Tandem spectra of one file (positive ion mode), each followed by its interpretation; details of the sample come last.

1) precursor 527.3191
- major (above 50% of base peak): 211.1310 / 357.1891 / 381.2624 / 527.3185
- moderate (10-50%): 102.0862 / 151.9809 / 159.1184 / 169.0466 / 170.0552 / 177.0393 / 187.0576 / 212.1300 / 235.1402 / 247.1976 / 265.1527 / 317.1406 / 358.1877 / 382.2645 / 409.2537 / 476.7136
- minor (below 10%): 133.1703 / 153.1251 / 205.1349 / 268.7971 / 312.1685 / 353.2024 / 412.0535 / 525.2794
Tentatively Rha-C10-C10, CCCCCCCC(CC(=O)O)OC(=O)CC(CCCCCCC)OC1OC(C)C(O)C(O)C1O or a related isomer (C26H48O9, [M+Na]+). Estimated probability 0.52. Elutes at 7.4 min.
Possible structures for C26H48O9 [M+Na]+ (probability): Rha-C10-C10, CCCCCCCC(CC(=O)O)OC(=O)CC(CCCCCCC)OC1OC(C)C(O)C(O)C1O (0.52); CCCCCCCCC(OC(=O)CC(CCCCCCC)OC1OC(C)C(O)C(O)C1O)C(=O)O (0.05); CC1OC(OCCCCCCCCCC(=O)OCCCCCCCCCC(=O)O)C(O)C(O)C1O (0.04); none of these (0.39)
Peak assignments: 527.3185 precursor; 187.0576 C6H12NaO5+; 177.0393 C6H9O6+; 169.0466 C6H10NaO4+; 153.1251 C8H18NaO+

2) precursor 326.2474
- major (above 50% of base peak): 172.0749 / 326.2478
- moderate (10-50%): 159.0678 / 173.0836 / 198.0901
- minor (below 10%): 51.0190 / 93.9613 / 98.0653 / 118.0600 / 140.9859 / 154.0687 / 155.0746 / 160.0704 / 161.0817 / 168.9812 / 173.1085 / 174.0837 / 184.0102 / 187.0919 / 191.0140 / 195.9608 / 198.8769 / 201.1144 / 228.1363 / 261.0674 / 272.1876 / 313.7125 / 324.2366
Ion C22H32NO+, likely [M+H]+ of C22H31NO; structure open. A better scan would help confirm this. Estimated probability 0.71. Elutes at 7.3 min.
Possible structures for C22H31NO [M+H]+ (probability): 2-[(Z)-dodec-7-enyl]-1-methylquinolin-4-one, CCCCC=CCCCCCCc1cc(=O)c2ccccc2n1C (0.04); 3-[(E)-dodec-1-enyl]-2-methyl-1H-quinolin-4-one, CCCCCCCCCCC=Cc1c(C)[nH]c2ccccc2c1=O (0.04); 2-[(Z)-dodec-5-enyl]-1-methylquinolin-4-one, CCCCCCC=CCCCCc1cc(=O)c2ccccc2n1C (0.04); none of these (0.88)
Peak assignments: 326.2478 precursor; 228.1363 C15H18NO+ (loss of C7H14); 198.0901 C13H12NO+; 172.0749 C11H10NO+

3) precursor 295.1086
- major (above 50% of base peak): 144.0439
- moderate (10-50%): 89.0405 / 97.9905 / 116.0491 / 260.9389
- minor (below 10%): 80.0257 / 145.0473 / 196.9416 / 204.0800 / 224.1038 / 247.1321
Tentatively Cephalandole B, COC(=O)c1ccccc1NC(=O)c1c[nH]c2ccccc12 or a related isomer (C17H14N2O3, [M+H]+). Estimated probability 0.62. Elutes at 6.2 min.
Possible structures for C17H14N2O3 [M+H]+ (probability): 2-(1H-indol-3-yl)-N-(2-methoxyphenyl)-2-oxoacetamide, COc1ccccc1NC(=O)C(=O)c1c[nH]c2ccccc12 (0.20); Cephalandole B, COC(=O)c1ccccc1NC(=O)c1c[nH]c2ccccc12 (0.16); 2-(1H-indol-3-yl)-N-(3-methoxyphenyl)-2-oxoacetamide, COc1cccc(NC(=O)C(=O)c2c[nH]c3ccccc23)c1 (0.04); none of these (0.60)
Peak assignments: 204.0800 C15H10N+ (loss of C2H5NO3); 144.0439 C9H6NO+; 116.0491 C8H6N+

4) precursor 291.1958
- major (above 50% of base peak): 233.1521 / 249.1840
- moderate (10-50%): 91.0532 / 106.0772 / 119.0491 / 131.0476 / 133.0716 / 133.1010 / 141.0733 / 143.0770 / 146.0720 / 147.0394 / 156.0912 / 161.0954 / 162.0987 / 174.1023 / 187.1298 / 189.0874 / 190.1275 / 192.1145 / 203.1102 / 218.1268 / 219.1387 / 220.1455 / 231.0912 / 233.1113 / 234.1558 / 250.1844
Ion C18H27O3+, likely [M+H]+ of C18H26O3; structure open. Estimated probability 0.73. Elutes at 6.7 min.
Peak assignments: 249.1840 C16H25O2+ (loss of C2H2O); 233.1521 C15H21O2+ (loss of C3H6O); 219.1387 C14H19O2+ (loss of C4H8O); 161.0954 C11H13O+; 133.1010 C10H13+; 131.0476 C9H7O+; 119.0491 C8H7O+; 91.0532 C7H7+

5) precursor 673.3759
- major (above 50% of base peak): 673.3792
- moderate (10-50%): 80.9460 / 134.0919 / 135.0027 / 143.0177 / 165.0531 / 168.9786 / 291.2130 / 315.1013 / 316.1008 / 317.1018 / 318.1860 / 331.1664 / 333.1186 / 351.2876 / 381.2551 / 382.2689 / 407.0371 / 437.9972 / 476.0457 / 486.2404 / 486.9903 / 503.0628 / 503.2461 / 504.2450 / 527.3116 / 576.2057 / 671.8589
Ion formula probably C32H58NaO13+. Elutes at 6.9 min.

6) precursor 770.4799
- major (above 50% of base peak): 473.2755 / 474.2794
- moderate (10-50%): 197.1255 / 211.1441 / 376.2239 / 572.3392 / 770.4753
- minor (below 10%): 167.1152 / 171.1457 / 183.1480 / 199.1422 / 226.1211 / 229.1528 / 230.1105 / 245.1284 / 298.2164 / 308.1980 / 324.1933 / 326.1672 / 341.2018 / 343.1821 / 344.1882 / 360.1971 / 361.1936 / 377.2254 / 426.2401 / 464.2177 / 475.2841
Ion C40H64N7O8+, likely [M+H]+ of C40H63N7O8; structure open. Class: Polypeptides. A better scan would help confirm this. Estimated probability 0.85. Elutes at 4.5 min.
Possible structures for C40H63N7O8 [M+H]+ (probability): CC(C)CC(NC(=O)C(Cc1ccccc1)NC(=O)C1CCCN1C(=O)C1CCCN1C(=O)C(NC(=O)C(NC(=O)C(N)C(C)C)C(C)C)C(C)C)C(=O)O (in silico) (0.13); none of these (0.87)
Peak assignments: 770.4753 precursor; 464.2177 C26H30N3O5+; 426.2401 C24H32N3O4+; 245.1284 C14H17N2O2+; 229.1528 C11H21N2O3+; 226.1211 C15H16NO+; 211.1441 C11H19N2O2+; 197.1255 C5H17N4O4+; 183.1480 C10H19N2O+

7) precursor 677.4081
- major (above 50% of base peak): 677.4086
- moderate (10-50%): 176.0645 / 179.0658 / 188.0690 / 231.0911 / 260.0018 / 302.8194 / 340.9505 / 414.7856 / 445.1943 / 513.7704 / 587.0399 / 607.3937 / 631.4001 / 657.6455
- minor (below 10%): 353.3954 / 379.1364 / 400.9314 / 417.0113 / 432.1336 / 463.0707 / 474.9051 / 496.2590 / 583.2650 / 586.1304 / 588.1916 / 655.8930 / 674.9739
Ion formula probably C34H61O13+. A better scan would help confirm this. Elutes at 7.1 min.

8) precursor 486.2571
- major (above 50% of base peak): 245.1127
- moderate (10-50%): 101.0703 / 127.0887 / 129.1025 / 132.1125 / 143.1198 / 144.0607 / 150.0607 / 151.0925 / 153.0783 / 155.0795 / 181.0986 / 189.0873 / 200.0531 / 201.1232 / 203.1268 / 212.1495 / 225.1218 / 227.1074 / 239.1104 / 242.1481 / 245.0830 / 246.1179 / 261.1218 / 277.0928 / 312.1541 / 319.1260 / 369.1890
By mass alone: 132.1125 C5H14N3O+, 129.1025 C6H13N2O+, 101.0703 C4H9N2O+. Formula: undetermined. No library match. Elutes at 2.5 min.

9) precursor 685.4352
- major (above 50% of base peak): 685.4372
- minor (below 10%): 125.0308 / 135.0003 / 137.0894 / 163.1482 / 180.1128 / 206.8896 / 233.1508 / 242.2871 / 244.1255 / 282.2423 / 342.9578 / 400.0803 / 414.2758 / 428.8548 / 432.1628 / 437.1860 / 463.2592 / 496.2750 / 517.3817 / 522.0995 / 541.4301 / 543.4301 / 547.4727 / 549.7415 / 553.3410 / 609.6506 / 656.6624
The ion is C42H63NaO4P+. This ion alone may not settle the call. Elutes at 8.1 min.

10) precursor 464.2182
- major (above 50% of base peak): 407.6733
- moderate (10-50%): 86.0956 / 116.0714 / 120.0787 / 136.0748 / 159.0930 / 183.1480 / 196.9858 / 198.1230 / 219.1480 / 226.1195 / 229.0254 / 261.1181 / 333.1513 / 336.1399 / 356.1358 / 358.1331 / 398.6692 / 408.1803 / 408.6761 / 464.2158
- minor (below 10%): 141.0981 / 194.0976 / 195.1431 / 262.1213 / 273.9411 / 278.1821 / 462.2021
By mass alone: 116.0714 C5H10NO2+, 86.0956 C5H12N+. Formula: undetermined. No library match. Elutes at 4.4 min.

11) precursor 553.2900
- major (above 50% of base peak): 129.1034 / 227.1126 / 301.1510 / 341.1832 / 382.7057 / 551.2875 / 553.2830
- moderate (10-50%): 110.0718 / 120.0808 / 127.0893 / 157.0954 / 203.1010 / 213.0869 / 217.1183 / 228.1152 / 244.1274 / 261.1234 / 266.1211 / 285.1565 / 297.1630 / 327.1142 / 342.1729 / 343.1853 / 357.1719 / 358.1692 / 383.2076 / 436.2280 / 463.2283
By mass alone: 120.0808 C8H10N+. Often a marker: 120.0808 (phenylalanine immonium); isomers are possible. Formula: undetermined. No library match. Elutes at 2.9 min.

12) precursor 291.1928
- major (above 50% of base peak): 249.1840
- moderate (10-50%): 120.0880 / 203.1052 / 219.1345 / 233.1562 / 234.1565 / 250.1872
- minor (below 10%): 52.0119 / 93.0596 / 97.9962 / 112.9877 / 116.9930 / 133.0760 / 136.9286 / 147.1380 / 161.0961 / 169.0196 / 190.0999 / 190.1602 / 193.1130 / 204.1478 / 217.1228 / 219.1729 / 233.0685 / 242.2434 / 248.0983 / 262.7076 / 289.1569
Ion C18H27O3+, likely [M+H]+ of C18H26O3; structure open. A better scan would help confirm this. Estimated probability 0.76. Elutes at 6.7 min.
Possible structures for C18H26O3 [M+H]+ (probability): Inocoterone acetate, CCC1=C2CCC3(C)C(OC(C)=O)CCC3C2CCC1=O (0.37); none of these (0.63)
Peak assignments: 249.1840 C16H25O2+ (loss of C2H2O); 219.1729 C15H23O+ (loss of C3H4O2); 217.1228 C14H17O2+ (loss of C4H10O); 203.1052 C13H15O2+ (loss of C5H12O); 161.0961 C11H13O+; 147.1380 C8H19O2+

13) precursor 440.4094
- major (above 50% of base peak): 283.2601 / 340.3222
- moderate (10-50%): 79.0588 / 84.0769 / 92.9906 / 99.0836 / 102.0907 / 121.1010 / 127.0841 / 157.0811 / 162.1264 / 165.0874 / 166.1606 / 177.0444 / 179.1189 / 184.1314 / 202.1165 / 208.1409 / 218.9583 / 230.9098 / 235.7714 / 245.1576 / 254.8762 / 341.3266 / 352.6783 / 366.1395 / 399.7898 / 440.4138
Ion formula probably C27H54NO3+. Some main peaks are unassigned, so the spectrum may be mixed. Elutes at 7.8 min.

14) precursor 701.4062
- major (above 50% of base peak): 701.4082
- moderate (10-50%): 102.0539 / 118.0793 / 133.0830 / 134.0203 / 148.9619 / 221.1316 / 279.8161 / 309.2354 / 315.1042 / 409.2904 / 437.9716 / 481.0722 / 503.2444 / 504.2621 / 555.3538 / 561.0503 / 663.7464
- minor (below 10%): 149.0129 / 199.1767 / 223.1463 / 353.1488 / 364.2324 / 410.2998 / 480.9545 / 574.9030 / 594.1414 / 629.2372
Ion formula probably C34H62NaO13+. A better scan would help confirm this. Elutes at 7.6 min.

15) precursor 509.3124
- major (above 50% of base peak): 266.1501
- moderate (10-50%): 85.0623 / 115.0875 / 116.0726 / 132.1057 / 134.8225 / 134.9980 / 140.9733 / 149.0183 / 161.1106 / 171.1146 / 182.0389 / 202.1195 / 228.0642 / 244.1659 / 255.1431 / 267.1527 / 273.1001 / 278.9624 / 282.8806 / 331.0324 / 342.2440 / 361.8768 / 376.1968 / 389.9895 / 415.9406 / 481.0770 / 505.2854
Ion formula probably C32H42N2NaO2+. A better scan would help confirm this. Some main peaks are unassigned, so the spectrum may be mixed. Elutes at 5.5 min.

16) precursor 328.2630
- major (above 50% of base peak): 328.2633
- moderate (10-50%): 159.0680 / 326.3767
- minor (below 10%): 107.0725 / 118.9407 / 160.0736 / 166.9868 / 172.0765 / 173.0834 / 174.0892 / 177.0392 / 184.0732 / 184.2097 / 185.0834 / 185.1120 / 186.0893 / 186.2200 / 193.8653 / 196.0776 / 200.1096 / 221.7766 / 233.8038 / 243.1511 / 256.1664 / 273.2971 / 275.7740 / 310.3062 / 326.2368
Ion formula probably C22H34NO+. Elutes at 7.9 min.

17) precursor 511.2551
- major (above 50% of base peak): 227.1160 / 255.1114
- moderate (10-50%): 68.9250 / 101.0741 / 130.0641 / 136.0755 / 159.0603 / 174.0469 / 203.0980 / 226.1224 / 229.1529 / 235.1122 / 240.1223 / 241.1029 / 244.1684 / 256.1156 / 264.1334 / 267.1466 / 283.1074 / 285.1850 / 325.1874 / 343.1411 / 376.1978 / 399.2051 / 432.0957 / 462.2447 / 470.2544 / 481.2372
Ion C27H35N4O6+, likely [M+H]+ of C27H34N4O6; structure open. A better scan would help confirm this. Estimated probability 0.90. Elutes at 4.7 min.
Peak assignments: 399.2051 C26H27N2O2+; 343.1411 C17H19N4O4+; 285.1850 C19H25O2+; 283.1074 C16H15N2O3+; 267.1466 C17H19N2O+; 264.1334 C13H18N3O3+; 255.1114 C15H15N2O2+; 244.1684 C16H22NO+; 240.1223 C12H18NO4+; 235.1122 C17H15O+; 229.1529 C11H21N2O3+; 227.1160 C14H15N2O+; 226.1224 C15H16NO+; 136.0755 C8H10NO+; 130.0641 C9H8N+

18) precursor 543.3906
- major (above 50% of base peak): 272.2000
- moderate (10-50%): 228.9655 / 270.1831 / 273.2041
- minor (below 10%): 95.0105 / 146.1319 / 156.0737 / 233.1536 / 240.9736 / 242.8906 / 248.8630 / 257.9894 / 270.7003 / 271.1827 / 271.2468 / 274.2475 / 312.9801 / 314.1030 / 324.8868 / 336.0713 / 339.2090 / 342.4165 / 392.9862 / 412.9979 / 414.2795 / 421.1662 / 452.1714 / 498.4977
Ion formula probably C36H51N2O2+. A better scan would help confirm this. Estimated probability 0.80. Elutes at 6.3 min.
Peak assignments: 414.2795 C29H36NO+; 339.2090 C26H27+; 272.2000 C18H26NO+; 270.1831 C18H24NO+; 233.1536 C15H21O2+

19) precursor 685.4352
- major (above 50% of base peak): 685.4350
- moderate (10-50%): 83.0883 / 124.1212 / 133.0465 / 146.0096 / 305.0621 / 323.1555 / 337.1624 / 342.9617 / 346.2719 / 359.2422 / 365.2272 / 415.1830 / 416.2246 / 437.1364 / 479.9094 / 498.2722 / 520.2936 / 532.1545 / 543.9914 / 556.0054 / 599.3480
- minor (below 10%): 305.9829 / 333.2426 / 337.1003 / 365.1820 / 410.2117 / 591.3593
The ion is C42H63NaO4P+. This ion alone may not settle the call. Elutes at 7.5 min.

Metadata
Study organism: Homo sapiens
Instrument: maXis
Preparation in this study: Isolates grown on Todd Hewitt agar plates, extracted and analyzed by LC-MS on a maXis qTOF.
Medium: Todd Hewitt agar
Material: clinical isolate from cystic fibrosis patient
Title: CF Strains Todd Hewitt Agar
